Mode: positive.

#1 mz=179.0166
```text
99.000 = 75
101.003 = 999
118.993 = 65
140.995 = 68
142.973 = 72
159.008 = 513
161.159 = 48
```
Tentative composition C4H12NaO2S2+. Estimated probability 0.64. Retention time: 0.6 min.
Peak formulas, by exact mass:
101.003 = C2H6NaOS+

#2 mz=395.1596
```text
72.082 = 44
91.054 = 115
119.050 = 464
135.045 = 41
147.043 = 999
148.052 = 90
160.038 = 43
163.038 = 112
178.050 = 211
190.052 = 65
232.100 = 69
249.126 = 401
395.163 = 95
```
Ion C22H23N2O5+, likely [M+H]+ of C22H22N2O5; structure open. Estimated probability 0.79. Retention time: 2.4 min.
Peak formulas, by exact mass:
72.082 = C4H10N+
91.054 = C7H7+
119.050 = C8H7O+
135.045 = C8H7O2+
147.043 = C9H7O2+
160.038 = C9H6NO2+
163.038 = C9H7O3+
178.050 = C9H8NO3+
395.163 = precursor

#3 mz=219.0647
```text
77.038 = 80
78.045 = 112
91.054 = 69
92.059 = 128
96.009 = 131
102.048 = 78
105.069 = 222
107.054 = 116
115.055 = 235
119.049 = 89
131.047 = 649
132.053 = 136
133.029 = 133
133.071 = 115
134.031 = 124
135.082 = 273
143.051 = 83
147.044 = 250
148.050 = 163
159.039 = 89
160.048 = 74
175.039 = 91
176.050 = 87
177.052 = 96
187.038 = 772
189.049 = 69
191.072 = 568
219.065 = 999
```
Ion C12H11O4+, likely [M+H]+ of C12H10O4; structure open. Estimated probability 0.87. Retention time: 2.9 min.
Peak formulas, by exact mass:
77.038 = C6H5+
91.054 = C7H7+
105.069 = C8H9+
115.055 = C9H7+
119.049 = C8H7O+
133.029 = C8H5O2+
135.082 = C9H11O+
147.044 = C9H7O2+
175.039 = C10H7O3+
187.038 = C11H7O3+
191.072 = C11H11O3+
219.065 = precursor
Ranked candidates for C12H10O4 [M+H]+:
9-methoxy-4,9-dihydrofuro[3,2-g]chromen-7-one, COC1c2occc2Cc2ccc(=O)oc21 0.07
4-methoxy-9,9a-dihydrofuro[3,2-g]chromen-7-one, COC1=C2C=COC2Cc2oc(=O)ccc21 0.04
none of these 0.89

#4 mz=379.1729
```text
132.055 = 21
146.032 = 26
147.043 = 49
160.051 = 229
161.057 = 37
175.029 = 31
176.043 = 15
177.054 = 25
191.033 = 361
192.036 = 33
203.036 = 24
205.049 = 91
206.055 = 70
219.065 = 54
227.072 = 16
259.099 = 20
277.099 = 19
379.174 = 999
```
[M+H]+ of C20H26O7; probably COc1cc2oc(=O)ccc2cc1C(O)C(OC(=O)CC(C)C)C(C)(C)O or a near isomer. Likely class: Coumarins and derivatives. Estimated probability 0.77. Retention time: 2.9 min.
Peak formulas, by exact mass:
147.043 = C9H7O2+
177.054 = C10H9O3+
191.033 = C10H7O4+
203.036 = C11H7O4+
205.049 = C11H9O4+
219.065 = C12H11O4+
259.099 = C15H15O4+
379.174 = precursor
Ranked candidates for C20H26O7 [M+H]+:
COc1cc2oc(=O)ccc2cc1C(O)C(OC(=O)CC(C)C)C(C)(C)O 0.12
CCC(C)C(=O)OC(C(O)c1cc2ccc(=O)oc2cc1OC)C(C)(C)O 0.07
none of these 0.81

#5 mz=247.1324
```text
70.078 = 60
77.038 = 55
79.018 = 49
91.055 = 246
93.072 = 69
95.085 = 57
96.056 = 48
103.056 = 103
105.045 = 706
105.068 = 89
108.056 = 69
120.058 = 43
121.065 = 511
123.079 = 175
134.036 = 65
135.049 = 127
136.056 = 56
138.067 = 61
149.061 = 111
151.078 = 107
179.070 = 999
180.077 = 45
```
Ion C15H19O3+, likely [M+H]+ of C15H18O3; structure open. Estimated probability 0.74. Retention time: 3.1 min.
Peak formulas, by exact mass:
77.038 = C6H5+
79.018 = C5H3O+
91.055 = C7H7+
93.072 = C7H9+
95.085 = C7H11+
103.056 = C8H7+
105.068 = C8H9+
121.065 = C8H9O+
123.079 = C8H11O+
149.061 = C9H9O2+
179.070 = C10H11O3+

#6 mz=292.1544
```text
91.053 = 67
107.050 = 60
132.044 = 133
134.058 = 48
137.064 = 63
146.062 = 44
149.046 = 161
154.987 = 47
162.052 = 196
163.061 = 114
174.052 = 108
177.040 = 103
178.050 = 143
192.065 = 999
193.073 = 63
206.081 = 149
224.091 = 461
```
Tentative composition C16H22NO4+. Estimated probability 0.80. Retention time: 3.3 min.
Peak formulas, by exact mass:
91.053 = C7H7+
107.050 = C7H7O+
132.044 = C8H6NO+
178.050 = C9H8NO3+
192.065 = C10H10NO3+
206.081 = C11H12NO3+
224.091 = C11H14NO4+
Ranked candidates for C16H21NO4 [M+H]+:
Pleosporallin G, COc1c(C)c(OCC=C(C)C)cc2c1C(OC)NC2=O 0.22
none of these 0.78

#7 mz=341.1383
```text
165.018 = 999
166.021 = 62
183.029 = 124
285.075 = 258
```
[M+H]+ of C20H20O5; probably 6-Prenylnaringenin, CC(C)=CCc1c(O)cc2c(c1O)C(=O)CC(c1ccc(O)cc1)O2 or a near isomer. Likely class: Flavonoids. Estimated probability 0.87. Retention time: 3.5 min.
Peak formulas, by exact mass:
165.018 = C8H5O4+
183.029 = C8H7O5+
285.075 = C16H13O5+
Ranked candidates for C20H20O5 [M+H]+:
8-Prenylnaringenin, CC(C)=CCc1c(O)cc(O)c2c1OC(c1ccc(O)cc1)CC2=O 0.30
6-Prenylnaringenin, CC(C)=CCc1c(O)cc2c(c1O)C(=O)CC(c1ccc(O)cc1)O2 0.21
none of these 0.49

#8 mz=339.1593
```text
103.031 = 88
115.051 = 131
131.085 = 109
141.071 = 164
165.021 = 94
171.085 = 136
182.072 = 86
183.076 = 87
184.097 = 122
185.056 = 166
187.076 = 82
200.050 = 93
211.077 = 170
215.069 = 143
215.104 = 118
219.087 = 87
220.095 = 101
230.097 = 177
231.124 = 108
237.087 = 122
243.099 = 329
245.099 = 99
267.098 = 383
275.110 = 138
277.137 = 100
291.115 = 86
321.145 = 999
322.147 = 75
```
Ion C21H23O4+, likely [M+H]+ of C21H22O4; structure open. This scan alone may not settle the call. Estimated probability 0.73. Retention time: 3.6 min.
Peak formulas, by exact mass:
131.085 = C10H11+
141.071 = C11H9+
187.076 = C12H11O2+
211.077 = C14H11O2+
215.069 = C13H11O3+
243.099 = C15H15O3+
245.099 = C18H13O+
275.110 = C19H15O2+
321.145 = C21H21O3+
Ranked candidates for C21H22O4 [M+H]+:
3-hydroxy-5-methoxy-6-prenylstilbene-2-carboxylic acid, COc1cc(O)c(C(=O)O)c(C=Cc2ccccc2)c1CC=C(C)C 0.06
C=C(C)C1Cc2c(OC)cc(CCc3ccccc3)c(C(=O)O)c2O1 (in silico) 0.06
COc1cc(CCc2ccccc2)c(C(=O)O)c2c1CC=C(C)CO2 (in silico) 0.03
none of these 0.85

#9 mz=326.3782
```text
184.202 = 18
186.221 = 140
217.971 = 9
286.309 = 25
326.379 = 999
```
Tentatively Didecyl-dimethylammonium, CCCCCCCCCC[N+](C)(C)CCCCCCCCCC or a related isomer (C22H48N, [M]+). Likely class: Organonitrogen compounds. Estimated probability 0.59. Retention time: 4.1 min.
Peak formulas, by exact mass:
186.221 = C12H28N+
326.379 = precursor
Ranked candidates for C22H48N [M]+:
Didecyl-dimethylammonium, CCCCCCCCCC[N+](C)(C)CCCCCCCCCC 0.59
none of these 0.41

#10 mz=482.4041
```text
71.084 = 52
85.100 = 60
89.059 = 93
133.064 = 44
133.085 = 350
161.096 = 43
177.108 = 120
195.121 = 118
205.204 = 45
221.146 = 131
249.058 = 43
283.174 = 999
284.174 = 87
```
Ion C25H56NO7+, likely [M+NH4]+ of C25H52O7; structure open. Estimated probability 0.85. Retention time: 4.4 min.
Peak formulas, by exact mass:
71.084 = C5H11+
85.100 = C6H13+
133.064 = C9H9O+
161.096 = C11H13O+
195.121 = C8H19O5+
283.174 = C12H27O7+
Ranked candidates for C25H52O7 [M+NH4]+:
CCCCCCCCCCCCCOCCOCCOCCOCCOCCOCCO 0.24
CCCCCCCCCCCC(C)OCCOCCOCCOCCOCCOCCO (in silico) 0.08
none of these 0.68

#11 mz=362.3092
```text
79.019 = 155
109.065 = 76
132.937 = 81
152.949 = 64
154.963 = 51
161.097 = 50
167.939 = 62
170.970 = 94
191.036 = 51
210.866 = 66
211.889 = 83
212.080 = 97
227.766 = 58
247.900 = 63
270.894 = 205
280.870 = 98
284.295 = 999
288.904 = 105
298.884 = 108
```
Tentative composition C23H40NO2+. This scan alone may not settle the call. Retention time: 4.9 min.

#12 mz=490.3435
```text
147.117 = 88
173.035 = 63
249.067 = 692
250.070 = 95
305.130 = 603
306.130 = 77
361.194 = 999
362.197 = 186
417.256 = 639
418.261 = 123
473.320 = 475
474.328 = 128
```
Tentative composition C29H49NO3P+. Estimated probability 0.66. Retention time: 5.2 min.
Peak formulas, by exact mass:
147.117 = C11H15+
173.035 = C7H10O3P+
305.130 = C17H22O3P+
361.194 = C21H30O3P+
417.256 = C25H38O3P+
473.320 = C29H46O3P+
Ranked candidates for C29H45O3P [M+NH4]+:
CC(C)(C)c1ccc(OP(C)(=O)Oc2ccc(C(C)(C)C)cc2C(C)(C)C)c(C(C)(C)C)c1 0.28
bis(2,4-ditert-butylphenyl) methyl phosphite, COP(Oc1ccc(C(C)(C)C)cc1C(C)(C)C)Oc1ccc(C(C)(C)C)cc1C(C)(C)C 0.14
Cc1cc(C(C)(C)C)c(OP(O)Oc2ccc(C(C)(C)C)cc2C(C)(C)C)c(C(C)(C)C)c1 0.05
none of these 0.53

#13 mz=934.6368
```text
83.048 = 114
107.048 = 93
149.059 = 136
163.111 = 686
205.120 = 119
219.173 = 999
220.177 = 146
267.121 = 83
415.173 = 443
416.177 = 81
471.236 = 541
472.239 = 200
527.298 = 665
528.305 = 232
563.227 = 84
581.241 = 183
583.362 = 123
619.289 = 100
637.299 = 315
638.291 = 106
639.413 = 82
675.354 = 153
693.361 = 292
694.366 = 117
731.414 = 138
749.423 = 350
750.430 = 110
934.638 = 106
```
Tentative composition C56H88NO10+. Estimated probability 0.88. Retention time: 5.4 min.
Peak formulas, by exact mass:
83.048 = C5H7O+
107.048 = C7H7O+
149.059 = C9H9O2+
163.111 = C11H15O+
219.173 = C15H23O+
267.121 = C14H19O5+
527.298 = C31H43O7+
581.241 = C32H37O10+
583.362 = C35H51O7+
637.299 = C36H45O10+
638.291 = C35H44NO10+
639.413 = C35H59O10+
693.361 = C40H53O10+
749.423 = C44H61O10+
934.638 = precursor

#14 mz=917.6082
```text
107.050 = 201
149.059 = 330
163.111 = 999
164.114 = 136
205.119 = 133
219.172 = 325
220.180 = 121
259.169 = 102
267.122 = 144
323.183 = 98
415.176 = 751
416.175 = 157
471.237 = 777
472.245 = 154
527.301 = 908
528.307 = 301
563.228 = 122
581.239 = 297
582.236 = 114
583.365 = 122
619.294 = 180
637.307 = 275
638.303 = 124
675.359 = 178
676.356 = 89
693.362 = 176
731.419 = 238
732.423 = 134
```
[M+H]+ of C56H84O10, probably CC(C)(C)c1cc(CCC(=O)OCC(CO)(COC(=O)CCc2cc(C(C)(C)C)c(O)c(C(C)(C)C)c2)COC(=O)CCc2cc(C(C)(C)C)c(O)c(C(C)(C)C)c2)cc(C(C)(C)C)c1O. Estimated probability 0.72. Retention time: 5.4 min.
Peak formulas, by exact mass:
107.050 = C7H7O+ hydroxybenzyl
149.059 = C9H9O2+
163.111 = C11H15O+
219.172 = C15H23O+
259.169 = C17H23O2+
267.122 = C14H19O5+
415.176 = C23H27O7+
527.301 = C31H43O7+
563.228 = C32H35O9+
581.239 = C32H37O10+
583.365 = C35H51O7+
619.294 = C36H43O9+
637.307 = C36H45O10+
675.359 = C40H51O9+
693.362 = C40H53O10+
731.419 = C44H59O9+
Ranked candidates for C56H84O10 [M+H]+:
CC(C)(C)c1cc(CCC(=O)OCC(CO)(COC(=O)CCc2cc(C(C)(C)C)c(O)c(C(C)(C)C)c2)COC(=O)CCc2cc(C(C)(C)C)c(O)c(C(C)(C)C)c2)cc(C(C)(C)C)c1O 0.72
none of these 0.28

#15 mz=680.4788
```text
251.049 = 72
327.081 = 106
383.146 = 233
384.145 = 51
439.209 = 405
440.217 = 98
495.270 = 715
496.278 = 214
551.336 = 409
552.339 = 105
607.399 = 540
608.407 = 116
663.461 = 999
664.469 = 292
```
[M+NH4]+ of C42H63O4P; best candidate, uncertain: Tris(2,4-di-tert-butylphenyl)phosphate, CC(C)(C)c1ccc(OP(=O)(Oc2ccc(C(C)(C)C)cc2C(C)(C)C)Oc2ccc(C(C)(C)C)cc2C(C)(C)C)c(C(C)(C)C)c1. Estimated probability 0.65. Retention time: 6.9 min.
Peak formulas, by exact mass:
495.270 = C30H40O4P+
663.461 = C42H64O4P+
Ranked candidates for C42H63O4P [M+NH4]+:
Tris(2,4-di-tert-butylphenyl)phosphate, CC(C)(C)c1ccc(OP(=O)(Oc2ccc(C(C)(C)C)cc2C(C)(C)C)Oc2ccc(C(C)(C)C)cc2C(C)(C)C)c(C(C)(C)C)c1 0.65
none of these 0.35

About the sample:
Instrument: Maxis II HD Bruker q-TOF
Study design: A spectral library of natural product standards from the NIH NGC collection, analysed by untargeted LC-MS/MS in positive ionization mode. Each run is a pooled well of pure compounds from a 96-well plate, so there are no experimental groups to compare.
Run type: standard
Material: 7-hydroxy-3-(hydroxymethyl)-5-methylisochromen-1-one
Study: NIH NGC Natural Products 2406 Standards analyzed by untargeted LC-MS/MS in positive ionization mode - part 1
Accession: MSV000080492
